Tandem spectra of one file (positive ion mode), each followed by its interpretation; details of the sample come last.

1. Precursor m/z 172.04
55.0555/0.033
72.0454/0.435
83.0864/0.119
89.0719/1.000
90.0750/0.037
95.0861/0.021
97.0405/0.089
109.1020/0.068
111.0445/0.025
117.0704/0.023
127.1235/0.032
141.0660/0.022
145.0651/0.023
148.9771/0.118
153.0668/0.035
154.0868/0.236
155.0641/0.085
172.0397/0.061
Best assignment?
Small ions: 97.0405 C4H5N2O+. Eluted at 3.0 min.

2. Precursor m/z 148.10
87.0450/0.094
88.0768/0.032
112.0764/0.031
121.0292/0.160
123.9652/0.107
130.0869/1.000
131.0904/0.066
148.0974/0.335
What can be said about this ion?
No confident match or formula. Eluted at 3.1 min.

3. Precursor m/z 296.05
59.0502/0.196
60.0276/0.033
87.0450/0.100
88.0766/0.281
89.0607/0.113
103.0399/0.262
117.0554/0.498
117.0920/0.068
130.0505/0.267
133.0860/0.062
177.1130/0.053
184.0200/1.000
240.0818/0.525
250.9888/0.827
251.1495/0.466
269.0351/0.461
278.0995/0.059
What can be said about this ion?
Small ions: 130.0505 C5H8NO3+, 117.0554 C5H9O3+, 103.0399 C4H7O3+, 89.0607 C4H9O2+, 88.0766 C4H10NO+, 87.0450 C4H7O2+. Eluted at 2.9 min.

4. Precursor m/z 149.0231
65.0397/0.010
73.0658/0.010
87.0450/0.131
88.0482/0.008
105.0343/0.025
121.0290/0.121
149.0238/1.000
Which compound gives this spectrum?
Small ions: 87.0450 C4H7O2+. Eluted at 3.4 min.

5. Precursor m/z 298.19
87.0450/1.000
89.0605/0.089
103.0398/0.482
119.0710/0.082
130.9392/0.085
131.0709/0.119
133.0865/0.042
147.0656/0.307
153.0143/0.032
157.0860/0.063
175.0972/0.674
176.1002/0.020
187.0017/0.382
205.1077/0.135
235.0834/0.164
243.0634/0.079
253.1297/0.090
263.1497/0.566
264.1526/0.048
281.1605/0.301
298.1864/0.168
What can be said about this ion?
Small ions: 119.0710 C5H11O3+, 89.0605 C4H9O2+, 87.0450 C4H7O2+. Eluted at 3.0 min.

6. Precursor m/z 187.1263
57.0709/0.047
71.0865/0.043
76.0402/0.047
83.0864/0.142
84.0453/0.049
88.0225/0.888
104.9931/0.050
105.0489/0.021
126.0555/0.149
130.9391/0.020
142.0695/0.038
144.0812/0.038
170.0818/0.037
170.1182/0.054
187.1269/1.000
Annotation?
Small ions: 83.0864 C6H11+. Eluted at 3.1 min.

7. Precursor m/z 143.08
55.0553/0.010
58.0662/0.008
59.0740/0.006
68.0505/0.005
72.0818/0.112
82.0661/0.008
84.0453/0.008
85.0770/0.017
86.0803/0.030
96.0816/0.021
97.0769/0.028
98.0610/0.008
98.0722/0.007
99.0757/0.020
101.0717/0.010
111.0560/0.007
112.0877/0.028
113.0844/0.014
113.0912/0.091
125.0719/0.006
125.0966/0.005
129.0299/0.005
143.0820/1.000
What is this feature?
Small ions: 101.0717 C4H9N2O+. Eluted at 2.9 min.

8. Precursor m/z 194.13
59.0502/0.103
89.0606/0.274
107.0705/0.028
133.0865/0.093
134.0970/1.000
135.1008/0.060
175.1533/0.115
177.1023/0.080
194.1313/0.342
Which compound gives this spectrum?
Small ions: 134.0970 C9H12N+. Eluted at 3.4 min.

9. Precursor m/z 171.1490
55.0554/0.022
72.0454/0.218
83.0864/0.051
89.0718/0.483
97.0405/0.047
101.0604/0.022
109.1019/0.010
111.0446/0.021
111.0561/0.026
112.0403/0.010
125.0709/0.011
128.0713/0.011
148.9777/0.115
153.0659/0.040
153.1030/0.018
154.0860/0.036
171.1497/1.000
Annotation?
Small ions: 89.0718 C3H9N2O+, 83.0864 C6H11+. Eluted at 3.0 min.

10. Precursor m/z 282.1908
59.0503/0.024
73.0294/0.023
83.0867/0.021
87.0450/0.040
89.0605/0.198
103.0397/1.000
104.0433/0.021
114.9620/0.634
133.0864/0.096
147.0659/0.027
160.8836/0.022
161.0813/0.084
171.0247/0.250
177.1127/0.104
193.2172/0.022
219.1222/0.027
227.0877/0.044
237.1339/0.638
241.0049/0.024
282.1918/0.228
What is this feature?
Small ions: 133.0864 C6H13O3+, 89.0605 C4H9O2+. Possible markers: 89.0605 (polyethylene glycol unit). Eluted at 3.3 min.

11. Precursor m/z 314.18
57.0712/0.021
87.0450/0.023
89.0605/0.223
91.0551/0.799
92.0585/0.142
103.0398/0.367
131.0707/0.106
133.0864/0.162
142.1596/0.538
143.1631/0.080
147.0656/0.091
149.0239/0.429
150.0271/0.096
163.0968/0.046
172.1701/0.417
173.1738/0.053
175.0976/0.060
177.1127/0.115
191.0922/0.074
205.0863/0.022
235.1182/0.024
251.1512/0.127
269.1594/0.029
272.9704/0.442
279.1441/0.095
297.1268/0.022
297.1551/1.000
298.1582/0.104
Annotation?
Likely magnesium adduct ion: MgC12H26N4O4+. Estimated probability 0.51. Eluted at 3.2 min.

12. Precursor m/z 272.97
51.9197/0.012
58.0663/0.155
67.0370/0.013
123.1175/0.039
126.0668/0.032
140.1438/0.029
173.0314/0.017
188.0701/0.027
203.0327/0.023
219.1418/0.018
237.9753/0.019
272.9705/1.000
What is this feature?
No annotation. Eluted at 3.1 min.

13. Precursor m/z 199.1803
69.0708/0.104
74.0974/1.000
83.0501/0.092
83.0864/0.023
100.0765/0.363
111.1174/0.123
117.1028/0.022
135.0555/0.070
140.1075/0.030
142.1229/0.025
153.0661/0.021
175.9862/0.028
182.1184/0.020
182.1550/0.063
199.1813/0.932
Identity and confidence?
Small ions: 111.1174 C8H15+, 100.0765 C5H10NO+, 83.0501 C5H7O+, 74.0974 C4H12N+. Eluted at 3.0 min.

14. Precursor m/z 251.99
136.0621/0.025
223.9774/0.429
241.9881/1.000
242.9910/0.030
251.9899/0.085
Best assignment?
Reads as inorganic or metal-containing ion. Estimated probability 0.80. Eluted at 3.2 min.

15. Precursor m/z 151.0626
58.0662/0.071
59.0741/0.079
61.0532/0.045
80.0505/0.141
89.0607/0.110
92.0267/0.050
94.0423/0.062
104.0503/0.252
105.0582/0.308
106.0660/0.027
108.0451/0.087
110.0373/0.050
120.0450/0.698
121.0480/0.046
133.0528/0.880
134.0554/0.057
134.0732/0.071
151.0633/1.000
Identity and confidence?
Small ions: 108.0451 C6H6NO+, 104.0503 C7H6N+, 89.0607 C4H9O2+, 80.0505 C5H6N+. Eluted at 3.0 min.

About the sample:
Sample origin: Avena barbata
MS platform: Q Exactive
Preparation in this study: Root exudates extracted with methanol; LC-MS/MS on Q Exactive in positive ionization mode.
Time: 12 weeks
Method: positive mode, MS/MS, Q Exactive
Setting: hydroponic culture
Material: root exudate
Extract: methanol
Project: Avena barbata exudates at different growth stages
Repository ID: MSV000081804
